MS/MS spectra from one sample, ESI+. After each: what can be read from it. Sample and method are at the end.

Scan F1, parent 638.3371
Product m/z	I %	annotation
215.144	3.1
223.052	6.7	C11H12O3P+
271.207	8.0	C19H27O+
279.115	8.8
335.178	12.8
397.062	3.1
433.155	2.2
453.123	13.2	C21H27O7P2+
509.185	31.3	C25H35O7P2+
565.248	36.7	C29H43O7P2+ loss of C4H11N
621.310	100.0	C33H51O7P2+ loss of NH3
638.336	13.7	C33H54NO7P2+ (precursor)
Assignment: Best ion formula, uncertain: C33H54NO7P2+. Estimated probability 0.59. Eluted at 4.7 min.
Structure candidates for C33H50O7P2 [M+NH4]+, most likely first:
  CC(C)(C)c1ccc(OP2OCC3(CO2)COP(=O)(Oc2ccc(C(C)(C)C)cc2C(C)(C)C)OC3)c(C(C)(C)C)c1 39%
  something else 61%

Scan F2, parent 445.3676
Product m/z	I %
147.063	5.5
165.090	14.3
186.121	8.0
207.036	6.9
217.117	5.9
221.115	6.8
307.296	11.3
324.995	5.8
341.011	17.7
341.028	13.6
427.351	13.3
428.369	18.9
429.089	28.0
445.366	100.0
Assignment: Best ion formula, uncertain: C29H49O3+. Eluted at 9.9 min.

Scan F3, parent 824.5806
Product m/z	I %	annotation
184.072	21.5	C5H15NO4P+
806.567	96.6	C46H81NO8P+ loss of H2O
824.579	100.0	C46H83NO9P+ (precursor)
Assignment: A weak lead: PC O-38:6;O2, C46H82NO9P, [M+H]+. Estimated probability 0.64. Eluted at 4.8 min.

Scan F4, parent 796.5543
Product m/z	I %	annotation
184.072	13.2	C5H15NO4P+
613.482	1.6
737.479	2.2	C41H70O9P+ loss of C3H9N
778.535	44.9	C44H77NO8P+ loss of H2O
796.547	100.0	C44H79NO9P+ (precursor)
Assignment: Best ion formula, uncertain: C44H79NO9P+. Estimated probability 0.58. Eluted at 4.2 min.

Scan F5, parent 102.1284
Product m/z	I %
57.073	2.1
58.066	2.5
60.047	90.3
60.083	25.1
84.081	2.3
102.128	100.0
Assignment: Best ion formula, uncertain: C6H16N+. Eluted at 8.3 min.

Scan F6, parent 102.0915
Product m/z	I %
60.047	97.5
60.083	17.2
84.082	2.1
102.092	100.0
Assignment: Best ion formula, uncertain: C5H12NO+. Eluted at 7.8 min.

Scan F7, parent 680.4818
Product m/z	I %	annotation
383.139	3.0
439.202	8.9	C26H32O4P+
495.264	23.5	C30H40O4P+
551.327	33.3	C34H48O4P+
607.389	53.5	C38H56O4P+ loss of C4H11N
663.451	100.0	C42H64O4P+ loss of NH3
680.478	14.3	C42H67NO4P+ (precursor)
Assignment: Likely Tris(2,4-di-tert-butylphenyl)phosphate, CC(C)(C)c1ccc(OP(=O)(Oc2ccc(C(C)(C)C)cc2C(C)(C)C)Oc2ccc(C(C)(C)C)cc2C(C)(C)C)c(C(C)(C)C)c1 (C42H63O4P, [M+NH4]+). Estimated probability 0.73. Eluted at 7.6 min.
Structure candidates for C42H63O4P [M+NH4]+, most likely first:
  Tris(2,4-di-tert-butylphenyl)phosphate, CC(C)(C)c1ccc(OP(=O)(Oc2ccc(C(C)(C)C)cc2C(C)(C)C)Oc2ccc(C(C)(C)C)cc2C(C)(C)C)c(C(C)(C)C)c1 73%
  tris(3,5-ditert-butylphenyl) phosphate, CC(C)(C)c1cc(OP(=O)(Oc2cc(C(C)(C)C)cc(C(C)(C)C)c2)Oc2cc(C(C)(C)C)cc(C(C)(C)C)c2)cc(C(C)(C)C)c1 4%
  something else 23%

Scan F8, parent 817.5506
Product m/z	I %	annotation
184.072	2.2	C7H10N3O3+
217.159	4.1	C15H21O+
219.174	26.1	C15H23O+
260.166	1.9
346.177	4.8
564.345	21.3	C33H46N3O5+
576.272	2.4	C32H38N3O7+
632.334	10.0	C36H46N3O7+
688.397	12.3	C40H54N3O7+
744.461	7.2	C44H62N3O7+ loss of C4H11N
759.578	4.0
772.524	1.9	C47H70N3O6+ loss of CH3NO
782.509	9.5	C48H68N3O6+ loss of H2O + NH3
817.548	100.0	C48H73N4O7+ (precursor)
Assignment: Ion C48H73N4O7+, likely [M+NH4]+ of C48H69N3O7; structure open. Estimated probability 0.73. Eluted at 5.4 min.
Structure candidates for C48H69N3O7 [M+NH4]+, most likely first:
  CC(C)(C)c1cc(Cn2c(=O)n(Cc3cc(C(C)(C)C)c(O)c(C(C)(C)C)c3)c(=O)n(C(O)c3cc(C(C)(C)C)c(O)c(C(C)(C)C)c3)c2=O)cc(C(C)(C)C)c1O (in silico) 12%
  CC(C)(C)c1cc(Cn2c(=O)n(Cc3cc(C(C)(C)C)c(O)c(C(C)(C)C)c3)c(=O)n(Cc3cc(C(C)(C)C)c(O)c(C(C)(C)CO)c3)c2=O)cc(C(C)(C)C)c1O (in silico) 4%
  something else 84%

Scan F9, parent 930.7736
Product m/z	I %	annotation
277.216	1.5	C18H29O2+
489.358	2.5	C30H49O5+
491.372	2.1	C30H51O5+
493.391	1.1
601.514	17.9	C39H69O4+
603.526	1.1
613.478	19.3	C39H65O5+
615.496	13.5	C39H67O5+
771.610	18.4	C48H83O7+
781.626	1.6
795.645	1.9
877.722	6.1	C57H97O6+ loss of 2 H2O + NH3
895.736	29.3	C57H99O7+ loss of H2O + NH3
930.773	100.0	C57H104NO8+ (precursor)
Assignment: Ion C57H104NO8+, likely [M+NH4]+ of C57H100O8; structure open. Estimated probability 0.94. Eluted at 8.6 min.

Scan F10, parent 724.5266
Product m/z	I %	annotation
203.179	5.7	C15H23+
266.284	6.5	C18H36N+
269.226	5.1	C20H29+
279.268	6.0	C19H35O+
330.280	2.0
361.274	100.0	C23H37O3+
364.261	71.6
438.297	3.6
484.283	11.8	C25H43NO6P+
583.508	42.9	C39H67O3+
706.516	7.0	C41H73NO6P+ loss of H2O
722.221	2.2
724.526	99.3	C41H75NO7P+ (precursor)
Assignment: A weak lead: PE O-36:5, C41H74NO7P, [M+H]+. Estimated probability 0.59. Eluted at 6.7 min.

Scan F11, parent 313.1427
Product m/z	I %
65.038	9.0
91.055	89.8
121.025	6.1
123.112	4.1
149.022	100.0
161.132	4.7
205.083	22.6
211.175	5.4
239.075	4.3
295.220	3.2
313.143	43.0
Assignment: Low-mass fragments fit 91.055 C7H7+, 65.038 C5H5+. Possible markers: 91.055 (benzyl or tropylium). Eluted at 11.2 min.

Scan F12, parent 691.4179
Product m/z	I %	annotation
301.141	31.8	C16H22NaO4+
413.266	100.0
691.419	29.2	C40H60NaO8+ (precursor)
Assignment: Best ion formula, uncertain: C40H60NaO8+. This scan alone may not settle the call. Estimated probability 0.79. Eluted at 9.0 min.

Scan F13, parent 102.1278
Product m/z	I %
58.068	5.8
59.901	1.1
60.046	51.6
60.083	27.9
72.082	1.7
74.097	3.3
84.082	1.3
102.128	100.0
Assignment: Best ion formula, uncertain: C6H16N+. Possibly formed in the source. Eluted at 11.1 min.

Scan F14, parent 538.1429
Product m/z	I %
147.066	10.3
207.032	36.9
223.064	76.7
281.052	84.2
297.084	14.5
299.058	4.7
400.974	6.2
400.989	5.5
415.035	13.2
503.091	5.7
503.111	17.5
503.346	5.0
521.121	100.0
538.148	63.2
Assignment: Reads as siloxane background ion. Estimated probability 0.95. Eluted at 4.7 min.

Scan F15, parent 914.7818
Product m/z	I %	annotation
261.219	2.2
597.486	13.3	C39H65O4+
599.500	8.9	C39H67O4+
601.515	9.3	C39H69O4+
861.727	4.3	C57H97O5+ loss of 2 H2O + NH3
879.742	100.0	C57H99O6+ loss of H2O + NH3
914.775	37.7	C57H104NO7+ (precursor)
Assignment: Best ion formula, uncertain: C57H104NO7+. Eluted at 9.1 min.

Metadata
Material: pooled human plasma standard
Run type: standard
Method: QTOF positive mode
Study: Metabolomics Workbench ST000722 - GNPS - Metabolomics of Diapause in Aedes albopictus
